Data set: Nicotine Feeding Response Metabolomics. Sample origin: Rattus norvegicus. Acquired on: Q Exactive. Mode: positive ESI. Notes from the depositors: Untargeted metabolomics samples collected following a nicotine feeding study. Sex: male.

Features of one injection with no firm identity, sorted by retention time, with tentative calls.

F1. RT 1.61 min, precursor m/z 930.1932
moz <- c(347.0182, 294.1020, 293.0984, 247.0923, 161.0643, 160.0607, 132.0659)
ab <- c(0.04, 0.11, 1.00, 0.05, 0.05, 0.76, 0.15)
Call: By mass alone: 160.0607 C6H10NO4+, 132.0659 C5H10NO3+.

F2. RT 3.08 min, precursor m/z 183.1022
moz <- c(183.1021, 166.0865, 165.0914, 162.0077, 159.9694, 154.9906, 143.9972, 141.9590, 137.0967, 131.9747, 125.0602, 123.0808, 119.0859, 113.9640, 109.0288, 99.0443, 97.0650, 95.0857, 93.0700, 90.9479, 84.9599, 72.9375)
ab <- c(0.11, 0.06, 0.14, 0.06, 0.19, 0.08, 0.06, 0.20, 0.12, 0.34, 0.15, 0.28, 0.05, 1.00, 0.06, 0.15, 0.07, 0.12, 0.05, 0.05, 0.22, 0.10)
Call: Best ion formula, uncertain: C10H15O3+. Much of the strong signal is not assigned to this ion.

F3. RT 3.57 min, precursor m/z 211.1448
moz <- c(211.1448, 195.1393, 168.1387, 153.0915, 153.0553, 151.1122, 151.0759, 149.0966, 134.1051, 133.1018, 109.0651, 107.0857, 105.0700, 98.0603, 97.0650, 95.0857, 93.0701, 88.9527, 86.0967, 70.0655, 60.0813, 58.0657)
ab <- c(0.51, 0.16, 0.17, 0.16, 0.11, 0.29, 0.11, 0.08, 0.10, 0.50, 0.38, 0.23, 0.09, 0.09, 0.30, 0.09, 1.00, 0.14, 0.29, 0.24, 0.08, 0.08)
label <- c("C11H19N2O2+ precursor", NA, "C10H18NO+", "C9H13O2+", NA, "C10H15O+", "C9H11O2+", "C10H13O+", NA, "C10H13+", "C7H9O+", "C8H11+", "C8H9+", "C5H8NO+", "C6H9O+", "C7H11+", "C7H9+", NA, "C5H12N+", "C4H8N+", "C3H10N+", "C3H8N+")
Call: Ion formula C11H19N2O2+; adduct and structure open. A better scan would help confirm this.
Chance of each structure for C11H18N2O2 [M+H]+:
25% Cyclo(proline-leucine), CC(C)CC1NC(=O)C2CCCN2C1=O
75% something else

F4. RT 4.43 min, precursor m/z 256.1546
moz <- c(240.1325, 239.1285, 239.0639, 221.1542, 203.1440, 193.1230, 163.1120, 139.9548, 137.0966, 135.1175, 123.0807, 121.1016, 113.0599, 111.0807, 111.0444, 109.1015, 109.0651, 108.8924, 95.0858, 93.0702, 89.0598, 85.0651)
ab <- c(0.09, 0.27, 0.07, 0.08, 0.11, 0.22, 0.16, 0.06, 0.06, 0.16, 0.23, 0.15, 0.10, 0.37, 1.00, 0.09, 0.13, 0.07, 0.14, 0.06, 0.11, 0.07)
label <- c(NA, "C13H19O4+", NA, NA, NA, "C12H17O2+", "C11H15O+", NA, "C9H13O+", "C10H15+", "C8H11O+", "C9H13+", "C6H9O2+", "C7H11O+", "C6H7O2+", "C8H13+", "C7H9O+", NA, "C7H11+", "C7H9+", "C4H9O2+", "C5H9O+")
Call: C13H22NO4+; most likely C13H18O4 as [M+NH4]+. No structure assigned.

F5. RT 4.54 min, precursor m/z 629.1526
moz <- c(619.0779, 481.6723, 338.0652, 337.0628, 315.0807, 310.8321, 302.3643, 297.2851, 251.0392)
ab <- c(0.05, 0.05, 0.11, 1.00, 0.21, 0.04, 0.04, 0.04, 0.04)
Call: Tentative formulas, best first: C30H29O15+ (score 0.38, explains 59%).

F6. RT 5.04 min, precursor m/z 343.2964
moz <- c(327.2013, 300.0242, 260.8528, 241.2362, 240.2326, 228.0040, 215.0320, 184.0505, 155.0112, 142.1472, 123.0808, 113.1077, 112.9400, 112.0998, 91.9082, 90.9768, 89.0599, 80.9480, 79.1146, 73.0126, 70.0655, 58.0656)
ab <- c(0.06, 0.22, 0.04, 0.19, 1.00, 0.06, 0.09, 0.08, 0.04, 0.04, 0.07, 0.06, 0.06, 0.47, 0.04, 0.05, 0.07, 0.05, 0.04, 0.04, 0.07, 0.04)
label <- c(NA, NA, NA, NA, "C15H30NO+", NA, NA, NA, NA, NA, "C8H11O+", "C6H13N2+", NA, NA, NA, NA, NA, NA, NA, NA, "C4H8N+", "C3H8N+")
Call: Best ion formula, uncertain: C19H39N2O3+. Likely class: Carboxylic acids and derivatives.

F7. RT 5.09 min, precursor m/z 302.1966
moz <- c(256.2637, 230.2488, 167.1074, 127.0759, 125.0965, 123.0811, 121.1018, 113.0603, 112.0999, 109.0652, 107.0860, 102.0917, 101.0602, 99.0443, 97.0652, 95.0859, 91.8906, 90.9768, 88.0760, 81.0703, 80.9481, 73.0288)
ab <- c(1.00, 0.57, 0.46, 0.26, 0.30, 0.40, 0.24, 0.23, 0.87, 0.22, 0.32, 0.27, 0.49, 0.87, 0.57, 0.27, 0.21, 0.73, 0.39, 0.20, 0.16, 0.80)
label <- c(NA, NA, "C10H15O2+", "C7H11O2+", "C8H13O+", "C8H11O+", "C9H13+", "C6H9O2+", NA, "C7H9O+", "C8H11+", NA, "C5H9O2+", "C5H7O2+", "C6H9O+", "C7H11+", NA, NA, NA, "C6H9+", NA, "C3H5O2+")
Call: Ion formula C15H28NO5+; adduct and structure open. A better scan would help confirm this.

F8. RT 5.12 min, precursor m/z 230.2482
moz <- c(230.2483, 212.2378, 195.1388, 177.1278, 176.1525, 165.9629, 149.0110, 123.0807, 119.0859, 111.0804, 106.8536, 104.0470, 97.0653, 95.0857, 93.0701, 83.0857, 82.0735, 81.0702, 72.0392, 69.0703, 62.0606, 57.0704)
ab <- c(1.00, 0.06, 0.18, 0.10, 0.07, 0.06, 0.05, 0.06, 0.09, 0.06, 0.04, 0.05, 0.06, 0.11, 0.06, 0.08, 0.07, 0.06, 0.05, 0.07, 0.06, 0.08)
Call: C14H32NO+; most likely C14H31NO as [M+H]+. No structure assigned.

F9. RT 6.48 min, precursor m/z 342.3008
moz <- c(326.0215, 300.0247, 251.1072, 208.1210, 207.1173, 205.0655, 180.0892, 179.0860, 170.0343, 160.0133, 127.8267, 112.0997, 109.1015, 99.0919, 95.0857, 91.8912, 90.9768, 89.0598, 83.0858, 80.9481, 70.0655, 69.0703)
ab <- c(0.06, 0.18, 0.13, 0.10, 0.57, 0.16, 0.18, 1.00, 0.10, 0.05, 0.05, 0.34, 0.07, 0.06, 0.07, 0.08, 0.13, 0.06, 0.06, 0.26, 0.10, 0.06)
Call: Best ion formula, uncertain: C20H40NO3+. A better scan would help confirm this. Much of the strong signal is not assigned to this ion.

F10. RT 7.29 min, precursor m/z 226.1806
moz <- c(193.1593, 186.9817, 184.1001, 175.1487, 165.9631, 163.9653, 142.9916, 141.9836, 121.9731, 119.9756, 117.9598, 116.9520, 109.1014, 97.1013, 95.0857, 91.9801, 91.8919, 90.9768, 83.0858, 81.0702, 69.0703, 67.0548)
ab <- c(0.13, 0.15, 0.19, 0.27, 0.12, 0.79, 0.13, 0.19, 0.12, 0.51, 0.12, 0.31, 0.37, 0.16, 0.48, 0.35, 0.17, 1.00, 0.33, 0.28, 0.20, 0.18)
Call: Best ion formula, uncertain: C13H24NO2+. Another ion of the same compound would help confirm this. Much of the strong signal is not assigned to this ion.

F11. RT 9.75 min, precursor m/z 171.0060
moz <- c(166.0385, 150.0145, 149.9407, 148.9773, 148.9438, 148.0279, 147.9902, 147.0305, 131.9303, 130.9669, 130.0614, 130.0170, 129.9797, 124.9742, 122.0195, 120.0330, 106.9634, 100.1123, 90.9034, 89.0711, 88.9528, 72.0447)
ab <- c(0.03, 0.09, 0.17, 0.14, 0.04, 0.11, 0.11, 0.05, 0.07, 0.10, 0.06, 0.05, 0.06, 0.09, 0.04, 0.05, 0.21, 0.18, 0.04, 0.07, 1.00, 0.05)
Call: Likely inorganic or metal-containing ion.

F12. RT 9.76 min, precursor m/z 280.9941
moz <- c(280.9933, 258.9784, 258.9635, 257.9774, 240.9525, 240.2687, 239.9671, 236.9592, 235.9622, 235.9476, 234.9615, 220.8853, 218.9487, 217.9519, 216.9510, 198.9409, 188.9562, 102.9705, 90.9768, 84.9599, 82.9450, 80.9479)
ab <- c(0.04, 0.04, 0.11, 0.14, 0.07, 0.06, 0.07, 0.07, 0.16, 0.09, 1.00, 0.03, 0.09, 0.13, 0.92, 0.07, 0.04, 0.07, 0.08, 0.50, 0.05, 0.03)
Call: Likely inorganic or metal-containing ion.
